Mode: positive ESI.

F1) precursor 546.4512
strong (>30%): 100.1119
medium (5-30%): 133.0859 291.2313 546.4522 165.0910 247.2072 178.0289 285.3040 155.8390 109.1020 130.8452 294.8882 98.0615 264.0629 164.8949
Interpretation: Ion formula probably C34H60NO4+. This scan alone may not settle the call. It comes off at 83.6 min.
Peak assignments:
546.4522 C34H60NO4+ (precursor)
291.2313 C19H31O2+
247.2072 C17H27O+
165.0910 C10H13O2+
109.1020 C8H13+
100.1119 C6H14N+

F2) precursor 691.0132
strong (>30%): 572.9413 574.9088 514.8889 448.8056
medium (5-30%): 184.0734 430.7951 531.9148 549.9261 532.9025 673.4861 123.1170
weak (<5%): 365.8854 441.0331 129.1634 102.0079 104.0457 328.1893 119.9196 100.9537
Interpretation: Reads as inorganic or metal-containing ion. It comes off at 82.5 min.

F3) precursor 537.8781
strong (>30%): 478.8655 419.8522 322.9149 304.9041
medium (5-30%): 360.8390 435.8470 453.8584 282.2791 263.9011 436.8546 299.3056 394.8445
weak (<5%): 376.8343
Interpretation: Reads as inorganic or metal-containing ion. It comes off at 83.0 min.

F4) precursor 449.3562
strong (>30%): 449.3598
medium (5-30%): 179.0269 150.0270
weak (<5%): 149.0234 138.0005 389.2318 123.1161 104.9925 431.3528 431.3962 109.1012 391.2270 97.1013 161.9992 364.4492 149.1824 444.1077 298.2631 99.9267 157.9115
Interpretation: By mass alone: 123.1161 C9H15+, 109.1012 C8H13+, 97.1013 C7H13+. Formula: undetermined. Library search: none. It comes off at 82.7 min.

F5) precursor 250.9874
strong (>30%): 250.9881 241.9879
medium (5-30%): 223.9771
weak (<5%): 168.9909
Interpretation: Reads as inorganic or metal-containing ion. It comes off at 82.9 min.

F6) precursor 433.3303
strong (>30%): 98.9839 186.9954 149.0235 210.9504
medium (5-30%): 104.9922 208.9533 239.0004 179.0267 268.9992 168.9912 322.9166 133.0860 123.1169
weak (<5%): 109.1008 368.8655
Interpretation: Ion formula probably C27H45O4+. This scan alone may not settle the call. It comes off at 82.7 min.

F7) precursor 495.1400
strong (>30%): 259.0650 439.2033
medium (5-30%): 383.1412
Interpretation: Ion formula probably C23H25ClN4NaO5+. This ion alone may not settle the call. It comes off at 83.4 min.

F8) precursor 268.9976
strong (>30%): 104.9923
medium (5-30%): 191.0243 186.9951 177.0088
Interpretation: Likely salt cluster ion: C6H9O6Na4+. It comes off at 83.2 min.

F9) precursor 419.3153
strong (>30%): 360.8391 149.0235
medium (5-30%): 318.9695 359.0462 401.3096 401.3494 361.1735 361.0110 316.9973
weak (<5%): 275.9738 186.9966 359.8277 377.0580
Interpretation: Ion C26H43O4+, likely [M+H]+ of C26H42O4; structure open. It comes off at 83.8 min.

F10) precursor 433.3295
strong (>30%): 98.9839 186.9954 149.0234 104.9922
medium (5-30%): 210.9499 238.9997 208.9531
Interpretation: Ion formula probably C27H45O4+. This scan alone may not settle the call. Much of the strong signal is not assigned to this ion. It comes off at 83.9 min.

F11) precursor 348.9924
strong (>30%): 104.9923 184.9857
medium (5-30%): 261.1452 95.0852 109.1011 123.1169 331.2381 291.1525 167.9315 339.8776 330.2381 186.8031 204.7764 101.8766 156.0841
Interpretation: By mass alone: 123.1169 C9H15+, 109.1011 C8H13+, 95.0852 C7H11+. Formula: undetermined. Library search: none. It comes off at 83.2 min.

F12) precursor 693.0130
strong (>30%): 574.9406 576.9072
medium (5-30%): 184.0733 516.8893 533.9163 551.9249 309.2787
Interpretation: Reads as inorganic or metal-containing ion. It comes off at 82.6 min.

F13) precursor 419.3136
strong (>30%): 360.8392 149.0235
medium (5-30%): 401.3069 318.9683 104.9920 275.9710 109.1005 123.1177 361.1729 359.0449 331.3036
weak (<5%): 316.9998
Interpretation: Ion C26H43O4+, likely [M+H]+ of C26H42O4; structure open. It comes off at 82.6 min.

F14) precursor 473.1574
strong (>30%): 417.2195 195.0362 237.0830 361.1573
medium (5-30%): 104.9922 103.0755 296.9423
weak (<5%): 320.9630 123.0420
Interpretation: Ion formula probably C23H26ClN4O5+. This scan alone may not settle the call. It comes off at 83.3 min.

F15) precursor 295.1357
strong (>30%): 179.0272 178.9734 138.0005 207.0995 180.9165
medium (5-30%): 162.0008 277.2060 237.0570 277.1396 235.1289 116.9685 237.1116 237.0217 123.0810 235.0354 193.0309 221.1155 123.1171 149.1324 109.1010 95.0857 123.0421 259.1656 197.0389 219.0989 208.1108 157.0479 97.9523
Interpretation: By mass alone: 149.1324 C11H17+, 123.1171 C9H15+, 123.0810 C8H11O+, 109.1010 C8H13+, 95.0857 C7H11+. Formula: undetermined. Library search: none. It comes off at 83.3 min.

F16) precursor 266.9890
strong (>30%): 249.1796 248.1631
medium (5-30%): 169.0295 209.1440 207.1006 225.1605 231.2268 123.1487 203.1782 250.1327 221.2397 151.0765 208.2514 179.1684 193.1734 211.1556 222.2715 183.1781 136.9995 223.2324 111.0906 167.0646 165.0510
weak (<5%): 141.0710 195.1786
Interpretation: Reads as inorganic or metal-containing ion. This scan alone may not settle the call. It comes off at 83.4 min.

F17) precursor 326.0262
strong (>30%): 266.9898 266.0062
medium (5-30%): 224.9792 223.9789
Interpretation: Losses from the precursor: C2H4O2 to 266.0062. Ranked ion formulas (unconfirmed): C12H12N3O4S2+ (score 0.25, explains 83%). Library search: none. It comes off at 83.1 min.

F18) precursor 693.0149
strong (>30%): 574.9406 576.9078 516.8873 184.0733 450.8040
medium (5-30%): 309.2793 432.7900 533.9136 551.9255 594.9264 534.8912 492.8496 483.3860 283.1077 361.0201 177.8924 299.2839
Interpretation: Reads as inorganic or metal-containing ion. It comes off at 83.8 min.

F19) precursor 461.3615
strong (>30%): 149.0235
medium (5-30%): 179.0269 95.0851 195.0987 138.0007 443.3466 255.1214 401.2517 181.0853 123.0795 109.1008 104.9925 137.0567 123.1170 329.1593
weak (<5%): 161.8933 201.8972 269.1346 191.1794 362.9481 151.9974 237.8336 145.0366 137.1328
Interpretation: Ion formula probably C29H49O4+. It comes off at 83.3 min.
Peak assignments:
191.1794 C14H23+
181.0853 C10H13O3+
149.0235 C8H5O3+
137.1328 C10H17+
123.1170 C9H15+
123.0795 C8H11O+
109.1008 C8H13+
95.0851 C7H11+
Ranked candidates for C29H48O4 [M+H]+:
1-O-decyl 2-O-undecyl benzene-1,2-dicarboxylate, CCCCCCCCCCCOC(=O)c1ccccc1C(=O)OCCCCCCCCCC 0.11
2-henicosoxycarbonylbenzoic acid, CCCCCCCCCCCCCCCCCCCCCOC(=O)c1ccccc1C(=O)O 0.04
none of these 0.85

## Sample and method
Organism or sample type: Homo sapiens
Instrument: LTQ Orbitrap Velos
Preparation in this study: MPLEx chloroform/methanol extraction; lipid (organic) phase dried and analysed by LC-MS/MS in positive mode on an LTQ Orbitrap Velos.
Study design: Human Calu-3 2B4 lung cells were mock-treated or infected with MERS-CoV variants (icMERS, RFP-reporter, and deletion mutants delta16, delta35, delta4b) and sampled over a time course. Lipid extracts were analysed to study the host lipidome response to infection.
This injection: treatment: mock infection; material: Calu-3 2B4 cells; time: 0 hours; method: lipidomics, positive mode
Study: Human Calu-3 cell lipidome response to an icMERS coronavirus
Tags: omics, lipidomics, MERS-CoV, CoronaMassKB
